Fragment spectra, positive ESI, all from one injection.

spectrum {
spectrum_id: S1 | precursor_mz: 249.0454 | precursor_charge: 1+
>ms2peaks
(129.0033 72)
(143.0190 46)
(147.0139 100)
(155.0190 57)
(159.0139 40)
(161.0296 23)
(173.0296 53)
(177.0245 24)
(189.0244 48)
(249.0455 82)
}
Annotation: Neutral losses: C2H4O2 to 189.0244. Formula candidates: C6H9N4O7+ (score 0.16, explains 87%). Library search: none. Elutes at 15 s.

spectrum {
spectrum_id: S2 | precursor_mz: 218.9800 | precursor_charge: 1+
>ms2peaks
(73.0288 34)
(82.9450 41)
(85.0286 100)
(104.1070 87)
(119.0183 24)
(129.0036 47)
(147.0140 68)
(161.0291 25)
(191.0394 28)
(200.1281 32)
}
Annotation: Reads as inorganic or metal-containing ion. This scan alone may not settle the call. Estimated probability 0.78. Elutes at 15 s.

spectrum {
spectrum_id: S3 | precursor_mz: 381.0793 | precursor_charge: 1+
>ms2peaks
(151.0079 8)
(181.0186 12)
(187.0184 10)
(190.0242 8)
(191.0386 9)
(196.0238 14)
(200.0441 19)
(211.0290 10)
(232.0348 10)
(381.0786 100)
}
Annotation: Ion formula probably C15H18NaO10+. This scan alone may not settle the call. Elutes at 16 s.

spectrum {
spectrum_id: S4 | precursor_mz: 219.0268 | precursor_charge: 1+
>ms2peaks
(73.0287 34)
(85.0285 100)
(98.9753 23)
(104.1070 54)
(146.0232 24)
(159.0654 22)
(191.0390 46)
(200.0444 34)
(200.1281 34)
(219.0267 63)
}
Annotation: Ion formula probably C6H12KO6+. This scan alone may not settle the call. Some main peaks are unassigned, so the spectrum may be mixed. Elutes at 16 s.

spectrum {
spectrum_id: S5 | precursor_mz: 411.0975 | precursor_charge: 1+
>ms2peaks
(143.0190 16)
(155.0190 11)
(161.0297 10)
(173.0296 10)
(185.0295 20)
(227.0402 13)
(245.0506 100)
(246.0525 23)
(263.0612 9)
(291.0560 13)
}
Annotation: Formula candidates: C16H19N4O7S+ (score 0.16, explains 100%). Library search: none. Elutes at 17 s.

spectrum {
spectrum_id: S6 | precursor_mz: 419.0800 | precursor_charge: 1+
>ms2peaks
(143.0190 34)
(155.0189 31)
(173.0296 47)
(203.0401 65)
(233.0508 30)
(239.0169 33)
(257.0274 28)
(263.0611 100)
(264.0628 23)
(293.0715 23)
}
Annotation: Neutral losses: C6H10O5 to 257.0274, C6H12O6 to 239.0169. No formula scored well. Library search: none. Elutes at 17 s.

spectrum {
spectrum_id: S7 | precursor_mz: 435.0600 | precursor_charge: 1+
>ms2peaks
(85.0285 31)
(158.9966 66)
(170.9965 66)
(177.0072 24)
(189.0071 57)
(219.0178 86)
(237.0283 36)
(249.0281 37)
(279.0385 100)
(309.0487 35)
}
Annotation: Reads as metal adduct ion. Estimated probability 0.52. Elutes at 18 s.

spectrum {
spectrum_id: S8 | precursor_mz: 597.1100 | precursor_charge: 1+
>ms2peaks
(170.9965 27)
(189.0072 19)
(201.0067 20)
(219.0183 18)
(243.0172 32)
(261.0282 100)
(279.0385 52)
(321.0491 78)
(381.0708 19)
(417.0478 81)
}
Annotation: Neutral losses: C6H12O6 to 417.0478. No formula scored well. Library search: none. Elutes at 19 s.

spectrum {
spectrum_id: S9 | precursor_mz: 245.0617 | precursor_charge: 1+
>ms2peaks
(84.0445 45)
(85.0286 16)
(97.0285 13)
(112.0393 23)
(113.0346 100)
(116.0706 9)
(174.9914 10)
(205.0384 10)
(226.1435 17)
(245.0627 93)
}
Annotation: Ion formula probably C8H14NaO7+. This scan alone may not settle the call. Some main peaks are unassigned, so the spectrum may be mixed. Elutes at 20 s.

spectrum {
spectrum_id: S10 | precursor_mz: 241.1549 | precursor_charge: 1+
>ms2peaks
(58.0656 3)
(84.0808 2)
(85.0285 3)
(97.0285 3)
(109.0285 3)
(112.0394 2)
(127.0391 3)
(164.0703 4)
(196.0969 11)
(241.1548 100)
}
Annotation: Ion formula probably C12H21N2O3+. Estimated probability 0.78. Elutes at 21 s.
Annotated peaks: 58.0656 C3H8N+ (C9H13NO3 lost); 84.0808 C5H10N+ (C7H11NO3 lost); 85.0285 C4H5O2+ (C8H16N2O lost); 97.0285 C5H5O2+ (C7H16N2O lost); 109.0285 C6H5O2+ (C6H16N2O lost); 112.0394 C5H6NO2+ (C7H15NO lost); 127.0391 C6H7O3+ (C6H14N2 lost); 164.0703 C9H10NO2+ (C3H11NO lost); 196.0969 C10H14NO3+ (C2H7N lost); 241.1548 precursor

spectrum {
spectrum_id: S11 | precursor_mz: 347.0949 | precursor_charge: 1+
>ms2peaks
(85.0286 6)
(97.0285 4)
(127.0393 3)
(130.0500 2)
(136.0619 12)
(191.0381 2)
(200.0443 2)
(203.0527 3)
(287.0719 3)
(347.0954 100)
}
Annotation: Small ions: 130.0500 C5H8NO3+, 85.0286 C4H5O2+. No formula scored well. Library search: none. Elutes at 21 s.

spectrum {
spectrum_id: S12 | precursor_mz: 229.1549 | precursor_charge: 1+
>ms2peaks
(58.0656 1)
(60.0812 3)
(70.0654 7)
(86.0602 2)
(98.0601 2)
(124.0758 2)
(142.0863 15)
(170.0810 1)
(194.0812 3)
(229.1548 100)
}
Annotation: Likely Tmap, CC(C(=O)N1CCCC1C(=O)[O-])[N+](C)(C)C (C11H21N2O3, [M]+). Estimated probability 0.79. Elutes at 21 s.
Annotated peaks: 58.0656 C3H8N+ (C8H13NO3 lost); 60.0812 C3H10N+ protonated trimethylamine; 70.0654 C4H8N+ pyrrolinium (proline/pyrrolidine immonium); 86.0602 C4H8NO+ (C7H13NO2 lost); 98.0601 C5H8NO+ (C6H13NO2 lost); 124.0758 C7H10NO+ (C4H11NO2 lost); 142.0863 C7H12NO2+ (C4H9NO lost); 170.0810 C8H12NO3+ (C3H9N lost); 229.1548 precursor
Structure candidates for C11H20N2O3 [M]+, most likely first: Tmap, CC(C(=O)N1CCCC1C(=O)[O-])[N+](C)(C)C: 79%; not listed: 21%

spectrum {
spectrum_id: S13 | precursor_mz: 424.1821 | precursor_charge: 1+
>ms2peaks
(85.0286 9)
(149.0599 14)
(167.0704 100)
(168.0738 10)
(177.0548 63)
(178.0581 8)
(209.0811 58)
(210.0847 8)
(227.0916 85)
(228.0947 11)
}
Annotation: Tentatively COc1cc(C(O)C(CO)OC2OC(CO)C(O)C(O)C2O)cc(OC)c1O or a related isomer (C17H26O11, [M+NH4]+). Estimated probability 0.51. Elutes at 22 s.
Annotated peaks: 85.0286 C4H5O2+; 149.0599 C9H9O2+; 167.0704 C9H11O3+; 177.0548 C10H9O3+; 209.0811 C11H13O4+; 227.0916 C11H15O5+ (C6H15NO6 lost)
Structure candidates for C17H26O11 [M+NH4]+, most likely first: COc1cc(C(O)C(O)CO)cc(OC)c1OC1OC(CO)C(O)C(O)C1O: 15%; COc1cc(C(O)C(CO)OC2OC(CO)C(O)C(O)C2O)cc(OC)c1O: 13%; COc1cc(C(OC2OC(CO)C(O)C(O)C2O)C(O)CO)cc(OC)c1O: 12%; COc1cc(C(O)C(O)COC2OC(CO)C(O)C(O)C2O)cc(OC)c1O: 3%; not listed: 57%

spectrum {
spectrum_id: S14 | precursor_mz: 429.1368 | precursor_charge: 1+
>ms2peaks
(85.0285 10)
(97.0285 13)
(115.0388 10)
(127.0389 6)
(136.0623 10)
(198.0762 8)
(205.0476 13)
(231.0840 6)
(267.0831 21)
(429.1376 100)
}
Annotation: Neutral losses: C6H10O5 to 267.0831. Small ions: 115.0388 C5H7O3+, 85.0285 C4H5O2+. No formula scored well. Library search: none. Elutes at 22 s.

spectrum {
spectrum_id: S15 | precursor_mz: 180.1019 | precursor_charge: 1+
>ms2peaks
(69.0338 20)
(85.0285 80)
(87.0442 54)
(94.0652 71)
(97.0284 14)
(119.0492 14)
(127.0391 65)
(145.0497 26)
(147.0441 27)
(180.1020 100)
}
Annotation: Small ions: 94.0652 C6H8N+, 87.0442 C4H7O2+, 85.0285 C4H5O2+. No formula scored well. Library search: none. Elutes at 22 s.

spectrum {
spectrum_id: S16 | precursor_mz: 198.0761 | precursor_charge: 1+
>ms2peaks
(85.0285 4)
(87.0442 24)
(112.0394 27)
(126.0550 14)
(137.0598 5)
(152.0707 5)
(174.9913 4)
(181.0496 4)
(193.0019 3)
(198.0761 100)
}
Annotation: Likely calcium adduct ion: CaC3H16N3O4+. Estimated probability 0.56. Elutes at 22 s.

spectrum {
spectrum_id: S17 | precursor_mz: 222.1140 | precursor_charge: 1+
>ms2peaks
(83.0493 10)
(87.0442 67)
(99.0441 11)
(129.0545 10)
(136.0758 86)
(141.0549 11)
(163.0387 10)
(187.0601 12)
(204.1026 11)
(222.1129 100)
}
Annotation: Likely formula C12H15NO3 ([M+H]+, ion C12H16NO3+). Estimated probability 0.82. Elutes at 24 s.
Annotated peaks: 83.0493 C5H7O+ (C7H9NO2 lost); 87.0442 C4H7O2+ (C8H9NO lost); 99.0441 C5H7O2+ (C7H9NO lost); 129.0545 C6H9O3+ (C6H7N lost); 136.0758 C8H10NO+ (C4H6O2 lost); 141.0549 C7H9O3+ (C5H7N lost); 163.0387 C9H7O3+ (C3H9N lost); 204.1026 C12H14NO2+ (H2O lost); 222.1129 precursor

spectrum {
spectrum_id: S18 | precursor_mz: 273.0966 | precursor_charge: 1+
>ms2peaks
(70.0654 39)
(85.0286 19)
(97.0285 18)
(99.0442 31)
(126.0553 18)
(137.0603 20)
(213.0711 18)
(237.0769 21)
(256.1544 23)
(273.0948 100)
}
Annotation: Neutral losses: 2 H2O to 237.0769. Small ions: 85.0286 C4H5O2+, 70.0654 C4H8N+. No formula scored well. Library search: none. Elutes at 24 s.

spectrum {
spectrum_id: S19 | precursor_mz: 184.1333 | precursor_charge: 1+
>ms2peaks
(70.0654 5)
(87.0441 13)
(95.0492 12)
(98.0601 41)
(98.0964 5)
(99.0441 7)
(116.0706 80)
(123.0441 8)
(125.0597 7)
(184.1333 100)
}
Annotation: Likely formula C10H17NO2 ([M+H]+, ion C10H18NO2+). Estimated probability 0.89. Elutes at 25 s.
Annotated peaks: 70.0654 C4H8N+ (C6H10O2 lost); 87.0441 C4H7O2+ (C6H11N lost); 95.0492 C6H7O+ (C4H11NO lost); 98.0601 C5H8NO+ (C5H10O lost); 98.0964 C6H12N+ (C4H6O2 lost); 99.0441 C5H7O2+ (C5H11N lost); 116.0706 C5H10NO2+ (C5H8 lost); 125.0597 C7H9O2+ (C3H9N lost); 184.1333 precursor

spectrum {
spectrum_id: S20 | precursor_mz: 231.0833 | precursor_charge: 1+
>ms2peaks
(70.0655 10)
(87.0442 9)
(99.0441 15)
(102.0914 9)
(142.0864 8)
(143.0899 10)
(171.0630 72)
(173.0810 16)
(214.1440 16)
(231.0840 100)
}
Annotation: Neutral losses: C2H4O2 to 171.0630. Small ions: 87.0442 C4H7O2+. No formula scored well. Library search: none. Elutes at 25 s.

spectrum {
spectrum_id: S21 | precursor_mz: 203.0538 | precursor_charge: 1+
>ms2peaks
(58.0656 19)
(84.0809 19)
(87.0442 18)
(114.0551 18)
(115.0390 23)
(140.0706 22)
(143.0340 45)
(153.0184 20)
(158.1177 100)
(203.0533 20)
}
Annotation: Neutral losses: C2H4O2 to 143.0340. Small ions: 115.0390 C5H7O3+, 87.0442 C4H7O2+. No formula scored well. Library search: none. Elutes at 25 s.

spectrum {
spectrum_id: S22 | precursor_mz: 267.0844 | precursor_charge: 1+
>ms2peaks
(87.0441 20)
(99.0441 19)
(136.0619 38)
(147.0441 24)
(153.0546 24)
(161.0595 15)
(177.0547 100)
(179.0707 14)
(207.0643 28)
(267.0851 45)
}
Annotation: Ion formula probably C11H16NaO6+. This scan alone may not settle the call. Estimated probability 0.71. Elutes at 27 s.
Annotated peaks: 87.0441 C4H7O2+ (C7H9NaO4 lost); 99.0441 C5H7O2+ (C6H9NaO4 lost); 147.0441 C9H7O2+ (C2H9NaO4 lost); 153.0546 C8H9O3+ (C3H7NaO3 lost); 161.0595 C10H9O2+ (CH7NaO4 lost); 177.0547 C10H9O3+ (CH7NaO3 lost); 179.0707 C10H11O3+ (CH5NaO3 lost); 207.0643 C11H11O4+ (H5NaO2 lost); 267.0851 precursor

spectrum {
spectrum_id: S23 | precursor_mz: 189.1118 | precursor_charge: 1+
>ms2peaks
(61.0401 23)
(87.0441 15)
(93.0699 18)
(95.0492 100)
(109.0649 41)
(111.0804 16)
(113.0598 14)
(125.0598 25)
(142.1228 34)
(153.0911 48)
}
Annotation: Likely formula C9H16O4 ([M+H]+, ion C9H17O4+). Estimated probability 0.79. Elutes at 27 s.
Annotated peaks: 87.0441 C4H7O2+ (C5H10O2 lost); 93.0699 C7H9+ (C2H8O4 lost); 95.0492 C6H7O+ (C3H10O3 lost); 109.0649 C7H9O+ (C2H8O3 lost); 111.0804 C7H11O+ (C2H6O3 lost); 113.0598 C6H9O2+ (C3H8O2 lost); 125.0598 C7H9O2+ (C2H8O2 lost); 153.0911 C9H13O2+ (2 H2O lost)

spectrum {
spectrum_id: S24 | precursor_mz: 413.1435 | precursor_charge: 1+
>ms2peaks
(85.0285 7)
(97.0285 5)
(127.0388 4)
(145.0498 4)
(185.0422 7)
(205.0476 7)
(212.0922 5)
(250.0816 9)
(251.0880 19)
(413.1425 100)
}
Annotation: Likely formula C17H26O10 ([M+Na]+, ion C17H26NaO10+). This scan alone may not settle the call. Estimated probability 0.85. Elutes at 27 s.
Annotated peaks: 85.0285 C4H5O2+; 97.0285 C5H5O2+; 127.0388 C6H7O3+; 145.0498 C6H9O4+; 185.0422 C6H10NaO5+; 205.0476 C9H10NaO4+; 250.0816 C11H15NaO5+•; 251.0880 C11H16NaO5+ (C6H10O5 lost); 413.1425 precursor
Structure candidates for C17H26O10 [M+Na]+, most likely first: COc1cc(CC(O)CO)cc(OC)c1OC1OC(CO)C(O)C(O)C1O: 39%; not listed: 61%

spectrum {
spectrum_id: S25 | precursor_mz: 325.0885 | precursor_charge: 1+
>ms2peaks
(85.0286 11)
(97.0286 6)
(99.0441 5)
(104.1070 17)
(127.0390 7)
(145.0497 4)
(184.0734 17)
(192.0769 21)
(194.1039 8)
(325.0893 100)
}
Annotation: Small ions: 104.1070 C5H14NO+, 85.0286 C4H5O2+. No formula scored well. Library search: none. Elutes at 27 s.

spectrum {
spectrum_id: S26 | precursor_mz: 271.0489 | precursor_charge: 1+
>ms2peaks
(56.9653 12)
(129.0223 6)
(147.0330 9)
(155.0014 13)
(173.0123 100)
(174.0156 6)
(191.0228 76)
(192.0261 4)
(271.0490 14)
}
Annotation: Reads as metal adduct ion. Estimated probability 0.67. Elutes at 27 s.

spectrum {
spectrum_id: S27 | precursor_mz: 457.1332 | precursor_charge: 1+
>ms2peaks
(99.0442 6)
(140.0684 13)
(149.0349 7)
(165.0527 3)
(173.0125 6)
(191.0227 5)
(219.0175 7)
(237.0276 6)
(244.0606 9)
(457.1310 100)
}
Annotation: Ion formula probably C18H26NaO12+. Another ion of the same compound would help confirm this. Elutes at 28 s.

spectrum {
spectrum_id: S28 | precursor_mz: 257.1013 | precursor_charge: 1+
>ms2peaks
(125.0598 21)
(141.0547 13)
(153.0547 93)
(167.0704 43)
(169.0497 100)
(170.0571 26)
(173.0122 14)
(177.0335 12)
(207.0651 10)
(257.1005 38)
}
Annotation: Neutral losses: C5H8O4 to 125.0598. No formula scored well. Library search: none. Elutes at 28 s.

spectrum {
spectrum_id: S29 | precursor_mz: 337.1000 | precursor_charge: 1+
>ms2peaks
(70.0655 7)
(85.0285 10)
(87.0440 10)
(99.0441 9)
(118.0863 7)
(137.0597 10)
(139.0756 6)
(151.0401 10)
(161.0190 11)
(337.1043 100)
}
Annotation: Small ions: 118.0863 C5H12NO2+, 87.0440 C4H7O2+, 85.0285 C4H5O2+, 70.0655 C4H8N+. No formula scored well. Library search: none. Elutes at 29 s.

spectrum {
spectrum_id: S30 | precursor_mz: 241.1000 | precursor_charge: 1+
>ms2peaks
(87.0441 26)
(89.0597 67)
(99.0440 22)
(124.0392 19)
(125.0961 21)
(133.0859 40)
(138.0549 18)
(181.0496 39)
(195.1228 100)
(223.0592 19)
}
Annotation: Small ions: 89.0597 C4H9O2+, 87.0441 C4H7O2+. No formula scored well. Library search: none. Elutes at 29 s.

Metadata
Species: Homo sapiens
Instrument: Q Exactive
Run details: method: C18 reverse phase, positive ESI, Q Exactive; material: oral cavity swab; extract: ethanol-water (9:1); time: day 5
Repository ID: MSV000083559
